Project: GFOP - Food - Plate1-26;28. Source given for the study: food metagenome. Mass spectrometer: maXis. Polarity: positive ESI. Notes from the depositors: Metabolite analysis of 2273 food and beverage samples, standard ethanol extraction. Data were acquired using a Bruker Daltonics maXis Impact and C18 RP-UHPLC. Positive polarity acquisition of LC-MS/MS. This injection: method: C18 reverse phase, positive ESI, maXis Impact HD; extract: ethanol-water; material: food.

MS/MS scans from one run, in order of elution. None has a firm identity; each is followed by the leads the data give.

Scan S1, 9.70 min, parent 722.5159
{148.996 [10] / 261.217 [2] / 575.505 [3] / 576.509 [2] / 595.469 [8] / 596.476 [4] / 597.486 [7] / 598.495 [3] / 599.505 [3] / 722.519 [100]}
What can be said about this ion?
Ranked ion formulas (unconfirmed): C41H73NO7P+ (score 0.09, explains 100%). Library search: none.

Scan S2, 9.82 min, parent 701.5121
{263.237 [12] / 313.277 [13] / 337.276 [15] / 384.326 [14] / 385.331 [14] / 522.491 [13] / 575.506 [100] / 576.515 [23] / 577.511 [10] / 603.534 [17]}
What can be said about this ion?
Composition C39H74O8P+; not identified further.

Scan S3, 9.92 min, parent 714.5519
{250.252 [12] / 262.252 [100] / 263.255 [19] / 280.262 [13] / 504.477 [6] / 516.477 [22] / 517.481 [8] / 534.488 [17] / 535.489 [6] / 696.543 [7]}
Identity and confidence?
A weak lead: HexCer 34:2;O3, C40H75NO9, [M+H]+.
Peak formulas, by exact mass: 250.252: C17H32N+ | 262.252: C18H32N+ | 280.262: C18H34NO+ | 504.477: C33H62NO2+ | 516.477: C34H62NO2+ | 534.488: C34H64NO3+ | 696.543: C40H74NO8+ (H2O lost)

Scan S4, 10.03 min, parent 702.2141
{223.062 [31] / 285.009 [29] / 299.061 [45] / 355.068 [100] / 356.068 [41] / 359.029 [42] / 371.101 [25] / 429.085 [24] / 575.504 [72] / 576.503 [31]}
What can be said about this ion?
Reads as siloxane background ion.

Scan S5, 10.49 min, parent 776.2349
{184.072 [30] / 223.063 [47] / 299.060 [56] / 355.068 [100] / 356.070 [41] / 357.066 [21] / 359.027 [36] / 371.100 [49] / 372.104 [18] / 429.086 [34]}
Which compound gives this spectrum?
Reads as siloxane background ion.

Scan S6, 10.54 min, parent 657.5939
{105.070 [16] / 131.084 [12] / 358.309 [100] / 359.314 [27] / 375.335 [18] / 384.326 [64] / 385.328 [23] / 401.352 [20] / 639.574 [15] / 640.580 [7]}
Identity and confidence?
Tentative composition C42H77N2O3+.
Peak formulas, by exact mass: 105.070: C8H9+ | 131.084: C10H11+ | 358.309: C24H40NO+ | 375.335: C24H43N2O+ | 384.326: C26H42NO+ | 401.352: C26H45N2O+ | 639.574: C42H75N2O2+ (H2O lost)

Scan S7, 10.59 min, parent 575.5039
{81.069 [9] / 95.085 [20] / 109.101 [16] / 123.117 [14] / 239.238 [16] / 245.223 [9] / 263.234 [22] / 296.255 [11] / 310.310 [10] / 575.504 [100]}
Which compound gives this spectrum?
Tentative composition C37H67O4+. This scan alone may not settle the call.
Peak formulas, by exact mass: 81.069: C6H9+ | 95.085: C7H11+ | 109.101: C8H13+ | 123.117: C9H15+ | 245.223: C18H29+ | 263.234: C18H31O+

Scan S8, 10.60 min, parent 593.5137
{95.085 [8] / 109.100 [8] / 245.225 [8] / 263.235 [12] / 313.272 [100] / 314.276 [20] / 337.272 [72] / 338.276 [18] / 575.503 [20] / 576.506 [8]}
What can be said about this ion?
Tentative composition C37H69O5+.
Peak formulas, by exact mass: 95.085: C7H11+ | 109.100: C8H13+ | 245.225: C18H29+ | 263.235: C18H31O+ | 313.272: C19H37O3+ | 337.272: C21H37O3+ | 575.503: C37H67O4+ (H2O lost)
